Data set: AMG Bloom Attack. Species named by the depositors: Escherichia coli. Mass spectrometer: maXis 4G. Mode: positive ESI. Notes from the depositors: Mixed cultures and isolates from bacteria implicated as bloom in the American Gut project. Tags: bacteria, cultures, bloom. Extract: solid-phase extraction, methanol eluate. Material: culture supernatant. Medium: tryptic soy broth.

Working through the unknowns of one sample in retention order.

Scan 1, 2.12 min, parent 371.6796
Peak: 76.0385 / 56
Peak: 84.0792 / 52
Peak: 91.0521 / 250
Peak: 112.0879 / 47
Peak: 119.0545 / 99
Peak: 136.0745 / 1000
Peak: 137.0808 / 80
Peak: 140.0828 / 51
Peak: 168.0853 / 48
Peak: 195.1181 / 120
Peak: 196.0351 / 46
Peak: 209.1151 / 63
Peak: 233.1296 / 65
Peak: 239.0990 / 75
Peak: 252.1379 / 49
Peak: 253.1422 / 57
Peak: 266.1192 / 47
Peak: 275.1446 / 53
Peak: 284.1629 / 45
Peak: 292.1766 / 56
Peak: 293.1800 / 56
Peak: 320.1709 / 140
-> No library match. No formula scored well. Small ions: 84.0792 C5H10N+, 76.0385 C2H6NO2+.

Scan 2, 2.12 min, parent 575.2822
Peak: 98.0578 / 101
Peak: 101.0695 / 63 = C4H9N2O+
Peak: 120.0809 / 359 = C8H10N+
Peak: 126.0545 / 85 = C6H8NO2+
Peak: 129.1019 / 73 = C6H13N2O+
Peak: 195.1119 / 69 = C10H15N2O2+
Peak: 198.1199 / 115
Peak: 199.1236 / 66
Peak: 213.1254 / 94 = C15H17O+
Peak: 216.0971 / 116 = C8H14N3O4+
Peak: 217.0832 / 108
Peak: 217.1360 / 182
Peak: 226.1174 / 170 = C10H16N3O3+
Peak: 234.1023 / 101
Peak: 245.1299 / 566 = C19H17+
Peak: 276.1350 / 68
Peak: 314.1382 / 155
Peak: 331.1612 / 292
Peak: 332.1587 / 61
Peak: 428.2177 / 609
Peak: 429.2148 / 91
Peak: 575.2830 / 1000 = C27H39N6O8+ (precursor)
-> [M+H]+ of C27H38N6O8; probably NC(=O)CCC(NC(=O)C1CCCN1C(=O)C1CCCN1C(=O)C(N)Cc1ccccc1)C(=O)NC(CO)C(=O)O or a near isomer. Class: Polypeptides. Confidence 0.73.
Possible structures for C27H38N6O8 [M+H]+ (probability): NC(=O)CCC(NC(=O)C1CCCN1C(=O)C1CCCN1C(=O)C(N)Cc1ccccc1)C(=O)NC(CO)C(=O)O: 0.73; none of these: 0.27

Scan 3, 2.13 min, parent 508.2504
Peak: 83.0589 / 23 = C4H7N2+
Peak: 86.0954 / 47 = C5H12N+
Peak: 93.0461 / 13
Peak: 110.0701 / 297 = C5H8N3+
Peak: 111.0731 / 18
Peak: 136.0723 / 9
Peak: 141.0996 / 9
Peak: 156.0748 / 8
Peak: 169.0967 / 10
Peak: 181.1040 / 11
Peak: 209.1012 / 24
Peak: 227.1128 / 164
Peak: 228.1196 / 14
Peak: 256.1261 / 11
Peak: 340.1951 / 9
Peak: 391.2074 / 88 = C18H27N6O4+
Peak: 392.2053 / 14
Peak: 419.2021 / 134 = C19H27N6O5+ (loss of C3H7NO2)
Peak: 420.2068 / 22
Peak: 437.2090 / 19 = C19H29N6O6+ (loss of C3H5NO)
Peak: 490.2384 / 29 = C22H32N7O6+ (loss of H2O)
Peak: 508.2511 / 1000 = C22H34N7O7+ (precursor)
-> Ion C22H34N7O7+, likely [M+H]+ of C22H33N7O7; structure open. Class: Polypeptides. Confidence 0.89.
Possible structures for C22H33N7O7 [M+H]+ (probability): CC(C)CC(NC(=O)CNC(=O)C1CCC(=O)N1)C(=O)NC(Cc1cnc[nH]1)C(=O)NC(C)C(=O)O (in silico): 0.12; CCC(C)C(NC(=O)CNC(=O)C1CCC(=O)N1)C(=O)NC(Cc1cnc[nH]1)C(=O)NC(C)C(=O)O (in silico): 0.07; none of these: 0.81

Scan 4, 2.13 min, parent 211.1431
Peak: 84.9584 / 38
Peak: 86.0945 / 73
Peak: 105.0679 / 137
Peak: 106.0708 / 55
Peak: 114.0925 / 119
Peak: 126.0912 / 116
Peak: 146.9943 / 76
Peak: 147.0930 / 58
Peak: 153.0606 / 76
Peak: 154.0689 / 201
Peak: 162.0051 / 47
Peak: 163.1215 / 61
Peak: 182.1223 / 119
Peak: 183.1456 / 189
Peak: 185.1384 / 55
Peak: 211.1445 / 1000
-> Ion formula C11H19N2O2+; adduct and structure open. A better scan would help confirm this.

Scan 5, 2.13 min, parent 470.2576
Peak: 84.0799 / 28
Peak: 86.0948 / 23
Peak: 110.0689 / 39
Peak: 123.0862 / 23
Peak: 130.0511 / 51
Peak: 139.0869 / 34
Peak: 147.0745 / 74 = C5H11N2O3+
Peak: 151.0841 / 51
Peak: 153.1363 / 51 = C9H17N2+
Peak: 163.1220 / 36
Peak: 171.0963 / 54
Peak: 181.1319 / 439 = C10H17N2O+
Peak: 182.1353 / 41
Peak: 199.0878 / 25
Peak: 209.1278 / 149 = C11H17N2O2+
Peak: 227.0858 / 106
Peak: 229.1547 / 29
Peak: 244.1284 / 1000 = C10H18N3O4+
Peak: 245.1303 / 92
Peak: 249.0885 / 25
Peak: 452.2610 / 28
Peak: 453.2487 / 34
-> Tentative composition C21H36N5O7+. This ion alone may not settle the call. Confidence 0.64.

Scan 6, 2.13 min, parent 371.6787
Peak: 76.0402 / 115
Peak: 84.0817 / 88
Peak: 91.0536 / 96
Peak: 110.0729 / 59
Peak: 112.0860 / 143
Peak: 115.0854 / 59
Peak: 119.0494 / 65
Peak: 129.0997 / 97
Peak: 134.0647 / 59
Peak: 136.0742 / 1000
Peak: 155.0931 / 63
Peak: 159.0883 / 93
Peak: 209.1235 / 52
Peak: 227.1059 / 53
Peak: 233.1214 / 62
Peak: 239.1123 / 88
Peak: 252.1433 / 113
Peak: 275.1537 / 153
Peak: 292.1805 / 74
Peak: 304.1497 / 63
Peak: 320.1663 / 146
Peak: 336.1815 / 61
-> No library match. No formula scored well. Small ions: 115.0854 C5H11N2O+, 84.0817 C5H10N+, 76.0402 C2H6NO2+.

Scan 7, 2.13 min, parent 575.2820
Peak: 101.0715 / 53 = C4H9N2O+
Peak: 120.0804 / 389 = C8H10N+
Peak: 195.1159 / 61 = C15H15+
Peak: 198.1092 / 60
Peak: 213.1204 / 173
Peak: 214.1265 / 43
Peak: 216.1047 / 86
Peak: 217.0788 / 135
Peak: 217.1320 / 324 = C13H17N2O+
Peak: 218.1366 / 65
Peak: 226.1179 / 209 = C10H16N3O3+
Peak: 234.1048 / 92
Peak: 245.1262 / 442 = C14H17N2O2+
Peak: 314.1376 / 104
Peak: 331.1612 / 346
Peak: 332.1660 / 127
Peak: 341.1826 / 62
Peak: 343.1876 / 78
Peak: 428.2147 / 420
Peak: 429.2191 / 124
Peak: 470.2298 / 52 = C25H32N3O6+
Peak: 575.2845 / 1000 = C27H39N6O8+ (precursor)
-> [M+H]+ of C27H38N6O8; probably NC(=O)CCC(NC(=O)C1CCCN1C(=O)C1CCCN1C(=O)C(N)Cc1ccccc1)C(=O)NC(CO)C(=O)O or a near isomer. Class: Polypeptides. Confidence 0.73.
Possible structures for C27H38N6O8 [M+H]+ (probability): NC(=O)CCC(NC(=O)C1CCCN1C(=O)C1CCCN1C(=O)C(N)Cc1ccccc1)C(=O)NC(CO)C(=O)O: 0.73; none of these: 0.27

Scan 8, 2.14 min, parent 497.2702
Peak: 86.0932 / 32
Peak: 116.0651 / 21
Peak: 127.0483 / 20
Peak: 127.0859 / 197 = C6H11N2O+
Peak: 129.0982 / 30
Peak: 130.0701 / 20
Peak: 133.0593 / 71 = C4H9N2O3+
Peak: 155.0793 / 281 = C7H11N2O2+
Peak: 156.0857 / 24
Peak: 183.1502 / 28
Peak: 213.0883 / 41
Peak: 230.0736 / 25
Peak: 230.1124 / 1000 = C9H16N3O4+
Peak: 231.1139 / 109
Peak: 240.1719 / 43 = C17H22N+
Peak: 268.1617 / 39
Peak: 343.1906 / 20
Peak: 365.2153 / 29
Peak: 497.2704 / 102 = C22H37N6O7+ (precursor)
-> [M+H]+ of C22H36N6O7; a weak lead is CCC(C)C(NC(=O)C1CCCN1C(=O)CN)C(=O)N1CCCC1C(=O)NC(CC(N)=O)C(=O)O or something close to it. Confidence 0.52.
Possible structures for C22H36N6O7 [M+H]+ (probability): CCC(C)C(NC(=O)C1CCCN1C(=O)CN)C(=O)N1CCCC1C(=O)NC(CC(N)=O)C(=O)O: 0.30; CC(C)CC(NC(=O)C1CCCN1C(=O)CN)C(=O)N1CCCC1C(=O)NC(CC(N)=O)C(=O)O (in silico): 0.10; none of these: 0.60

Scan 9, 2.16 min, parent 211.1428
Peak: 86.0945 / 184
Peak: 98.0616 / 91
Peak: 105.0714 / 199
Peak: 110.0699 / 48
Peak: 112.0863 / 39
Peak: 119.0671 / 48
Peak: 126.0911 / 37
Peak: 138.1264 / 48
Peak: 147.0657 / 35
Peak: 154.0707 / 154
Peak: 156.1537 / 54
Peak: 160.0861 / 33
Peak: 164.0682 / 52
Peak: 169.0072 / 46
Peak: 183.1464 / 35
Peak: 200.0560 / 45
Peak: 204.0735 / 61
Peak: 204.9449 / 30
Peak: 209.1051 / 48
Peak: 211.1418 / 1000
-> Ion formula C11H19N2O2+; adduct and structure open. A better scan would help confirm this.

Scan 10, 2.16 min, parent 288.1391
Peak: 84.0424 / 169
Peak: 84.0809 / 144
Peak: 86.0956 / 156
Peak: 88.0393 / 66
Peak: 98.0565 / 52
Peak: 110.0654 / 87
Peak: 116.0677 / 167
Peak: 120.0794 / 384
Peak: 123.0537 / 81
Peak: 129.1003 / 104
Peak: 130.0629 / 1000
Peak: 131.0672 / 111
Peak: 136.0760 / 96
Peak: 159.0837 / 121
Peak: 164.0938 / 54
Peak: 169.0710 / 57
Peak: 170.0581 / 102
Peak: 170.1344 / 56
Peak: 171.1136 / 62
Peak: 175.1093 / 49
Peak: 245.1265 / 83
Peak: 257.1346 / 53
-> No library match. No formula scored well. Small ions: 88.0393 C3H6NO2+, 86.0956 C5H12N+, 84.0809 C5H10N+.

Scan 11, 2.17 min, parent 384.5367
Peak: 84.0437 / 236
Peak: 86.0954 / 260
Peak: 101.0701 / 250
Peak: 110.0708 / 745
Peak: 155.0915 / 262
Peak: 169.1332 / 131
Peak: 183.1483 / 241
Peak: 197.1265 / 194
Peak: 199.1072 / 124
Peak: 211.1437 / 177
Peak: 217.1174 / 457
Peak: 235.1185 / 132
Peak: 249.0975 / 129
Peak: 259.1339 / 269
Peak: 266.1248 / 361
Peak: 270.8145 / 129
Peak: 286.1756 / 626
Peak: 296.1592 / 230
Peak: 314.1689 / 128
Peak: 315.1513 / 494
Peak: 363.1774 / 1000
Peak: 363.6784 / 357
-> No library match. No formula scored well. Small ions: 101.0701 C4H9N2O+, 86.0954 C5H12N+.

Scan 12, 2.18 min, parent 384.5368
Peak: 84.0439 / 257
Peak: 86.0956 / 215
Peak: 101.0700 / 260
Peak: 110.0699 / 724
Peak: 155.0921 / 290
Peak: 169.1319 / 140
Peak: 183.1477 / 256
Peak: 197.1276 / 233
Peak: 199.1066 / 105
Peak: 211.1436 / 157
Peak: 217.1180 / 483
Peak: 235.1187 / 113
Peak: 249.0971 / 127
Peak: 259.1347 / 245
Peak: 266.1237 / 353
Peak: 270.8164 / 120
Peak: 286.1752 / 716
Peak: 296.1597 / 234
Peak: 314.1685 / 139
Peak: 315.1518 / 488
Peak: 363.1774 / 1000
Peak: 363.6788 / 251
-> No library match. No formula scored well. Small ions: 101.0700 C4H9N2O+, 86.0956 C5H12N+, 84.0439 C4H6NO+.

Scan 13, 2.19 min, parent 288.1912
Peak: 86.0957 / 1000 = C5H12N+
Peak: 87.0989 / 36
Peak: 118.0859 / 64 = C5H12NO2+
Peak: 120.0801 / 31
Peak: 129.1016 / 58 = C6H13N2O+
Peak: 130.0639 / 129 = C9H8N+
Peak: 143.1172 / 39
Peak: 171.1126 / 159 = C8H15N2O2+
Peak: 175.1054 / 240 = C7H15N2O3+
Peak: 288.1935 / 56
-> [M+H]+ of C13H25N3O4; a weak lead is Ile-Gly-Val, CCC(C)C(N)C(=O)NCC(=O)NC(C(=O)O)C(C)C or something close to it. Class: Polypeptides. Confidence 0.55.
Possible structures for C13H25N3O4 [M+H]+ (probability): Ile-Gly-Val, CCC(C)C(N)C(=O)NCC(=O)NC(C(=O)O)C(C)C: 0.55; Leu-Gly-Val, CC(C)CC(N)C(=O)NCC(=O)NC(C(=O)O)C(C)C: 0.06; none of these: 0.39

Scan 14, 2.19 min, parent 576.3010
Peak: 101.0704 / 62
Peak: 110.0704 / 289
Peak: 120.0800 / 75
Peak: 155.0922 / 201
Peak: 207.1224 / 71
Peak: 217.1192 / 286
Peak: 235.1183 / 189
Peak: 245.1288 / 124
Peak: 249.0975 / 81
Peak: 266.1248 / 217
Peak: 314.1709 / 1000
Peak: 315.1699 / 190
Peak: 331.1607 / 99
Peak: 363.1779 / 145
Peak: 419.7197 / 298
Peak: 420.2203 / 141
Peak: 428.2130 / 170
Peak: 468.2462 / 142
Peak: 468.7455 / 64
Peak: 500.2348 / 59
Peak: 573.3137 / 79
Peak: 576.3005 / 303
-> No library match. No formula scored well. Small ions: 120.0800 C8H10N+, 101.0704 C4H9N2O+.

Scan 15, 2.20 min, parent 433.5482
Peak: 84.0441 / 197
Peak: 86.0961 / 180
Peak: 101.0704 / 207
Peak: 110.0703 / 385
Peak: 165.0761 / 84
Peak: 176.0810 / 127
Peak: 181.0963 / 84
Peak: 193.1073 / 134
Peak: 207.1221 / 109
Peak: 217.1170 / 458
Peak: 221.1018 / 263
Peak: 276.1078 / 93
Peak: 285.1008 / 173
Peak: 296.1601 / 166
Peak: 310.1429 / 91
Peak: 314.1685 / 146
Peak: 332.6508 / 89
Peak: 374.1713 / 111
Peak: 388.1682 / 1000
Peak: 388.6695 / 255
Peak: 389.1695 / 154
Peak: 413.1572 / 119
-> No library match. No formula scored well. Small ions: 101.0704 C4H9N2O+, 86.0961 C5H12N+, 84.0441 C4H6NO+.

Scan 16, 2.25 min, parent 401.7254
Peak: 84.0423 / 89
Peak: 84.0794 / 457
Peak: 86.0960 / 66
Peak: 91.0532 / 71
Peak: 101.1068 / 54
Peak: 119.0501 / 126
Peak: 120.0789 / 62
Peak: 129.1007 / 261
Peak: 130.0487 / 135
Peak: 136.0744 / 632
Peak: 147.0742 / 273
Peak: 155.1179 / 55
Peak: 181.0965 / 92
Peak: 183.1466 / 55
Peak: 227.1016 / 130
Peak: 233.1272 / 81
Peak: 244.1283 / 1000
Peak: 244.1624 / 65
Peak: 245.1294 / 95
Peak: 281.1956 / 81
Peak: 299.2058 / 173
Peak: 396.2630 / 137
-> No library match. No formula scored well. Small ions: 155.1179 C8H15N2O+, 147.0742 C5H11N2O3+, 101.1068 C5H13N2+, 86.0960 C5H12N+, 84.0794 C5H10N+.

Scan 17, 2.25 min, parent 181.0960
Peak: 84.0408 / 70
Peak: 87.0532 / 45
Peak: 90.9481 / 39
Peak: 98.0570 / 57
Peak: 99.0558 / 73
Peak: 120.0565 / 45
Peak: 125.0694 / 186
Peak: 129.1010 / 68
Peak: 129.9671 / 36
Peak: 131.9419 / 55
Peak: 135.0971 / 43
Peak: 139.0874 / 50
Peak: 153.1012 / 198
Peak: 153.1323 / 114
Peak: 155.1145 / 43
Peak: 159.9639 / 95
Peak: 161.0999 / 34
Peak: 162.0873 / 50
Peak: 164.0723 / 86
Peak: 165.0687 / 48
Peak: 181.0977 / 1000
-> Tentative composition C9H13N2O2+. A better scan would help confirm this.

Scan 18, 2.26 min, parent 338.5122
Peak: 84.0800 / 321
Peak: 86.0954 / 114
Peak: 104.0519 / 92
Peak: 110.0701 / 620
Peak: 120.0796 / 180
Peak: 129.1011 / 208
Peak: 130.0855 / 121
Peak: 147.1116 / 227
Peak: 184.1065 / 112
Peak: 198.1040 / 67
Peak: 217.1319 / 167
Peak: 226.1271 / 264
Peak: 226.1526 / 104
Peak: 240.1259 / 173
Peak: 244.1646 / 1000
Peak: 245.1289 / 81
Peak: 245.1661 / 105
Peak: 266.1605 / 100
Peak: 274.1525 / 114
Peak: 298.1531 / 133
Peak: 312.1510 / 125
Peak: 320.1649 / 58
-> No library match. No formula scored well. Small ions: 86.0954 C5H12N+, 84.0800 C5H10N+.

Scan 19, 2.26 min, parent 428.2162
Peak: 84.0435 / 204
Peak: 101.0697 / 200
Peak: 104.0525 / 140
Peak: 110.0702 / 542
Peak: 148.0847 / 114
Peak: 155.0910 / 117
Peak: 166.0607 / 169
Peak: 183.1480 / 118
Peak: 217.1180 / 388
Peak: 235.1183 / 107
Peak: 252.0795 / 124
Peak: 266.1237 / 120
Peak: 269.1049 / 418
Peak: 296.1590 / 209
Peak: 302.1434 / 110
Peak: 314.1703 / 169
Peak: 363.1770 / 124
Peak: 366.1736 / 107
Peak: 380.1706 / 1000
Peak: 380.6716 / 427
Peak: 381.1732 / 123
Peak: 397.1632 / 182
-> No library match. No formula scored well. Small ions: 101.0697 C4H9N2O+.

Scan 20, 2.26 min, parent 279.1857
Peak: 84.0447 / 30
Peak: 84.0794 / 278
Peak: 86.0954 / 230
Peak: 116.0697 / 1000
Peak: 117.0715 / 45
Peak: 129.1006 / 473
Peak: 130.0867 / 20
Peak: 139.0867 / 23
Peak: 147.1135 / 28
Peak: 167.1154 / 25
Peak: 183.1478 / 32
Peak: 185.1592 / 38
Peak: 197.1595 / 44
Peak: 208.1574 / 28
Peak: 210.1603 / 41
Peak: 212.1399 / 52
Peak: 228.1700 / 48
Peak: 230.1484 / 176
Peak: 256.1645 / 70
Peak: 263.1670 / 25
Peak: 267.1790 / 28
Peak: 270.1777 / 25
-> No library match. No formula scored well. Small ions: 116.0697 C5H10NO2+, 86.0954 C5H12N+, 84.0794 C5H10N+.

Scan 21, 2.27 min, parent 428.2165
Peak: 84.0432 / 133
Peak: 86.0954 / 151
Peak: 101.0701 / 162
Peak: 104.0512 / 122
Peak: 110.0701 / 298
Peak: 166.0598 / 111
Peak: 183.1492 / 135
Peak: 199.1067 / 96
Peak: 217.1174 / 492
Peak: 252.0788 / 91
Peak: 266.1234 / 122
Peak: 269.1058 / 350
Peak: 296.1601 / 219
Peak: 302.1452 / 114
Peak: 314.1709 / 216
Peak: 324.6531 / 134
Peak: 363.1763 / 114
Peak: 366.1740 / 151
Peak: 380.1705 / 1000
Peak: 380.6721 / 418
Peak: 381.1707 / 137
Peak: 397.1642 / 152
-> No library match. No formula scored well. Small ions: 101.0701 C4H9N2O+, 86.0954 C5H12N+.

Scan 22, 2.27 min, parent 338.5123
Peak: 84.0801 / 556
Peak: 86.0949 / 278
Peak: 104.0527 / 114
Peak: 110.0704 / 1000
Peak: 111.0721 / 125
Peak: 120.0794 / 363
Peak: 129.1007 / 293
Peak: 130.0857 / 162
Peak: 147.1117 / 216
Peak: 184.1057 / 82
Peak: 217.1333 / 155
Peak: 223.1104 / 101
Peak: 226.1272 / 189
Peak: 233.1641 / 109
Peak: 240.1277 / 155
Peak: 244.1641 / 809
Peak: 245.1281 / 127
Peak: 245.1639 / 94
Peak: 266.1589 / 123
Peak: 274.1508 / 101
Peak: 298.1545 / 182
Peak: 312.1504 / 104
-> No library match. No formula scored well. Small ions: 86.0949 C5H12N+, 84.0801 C5H10N+.
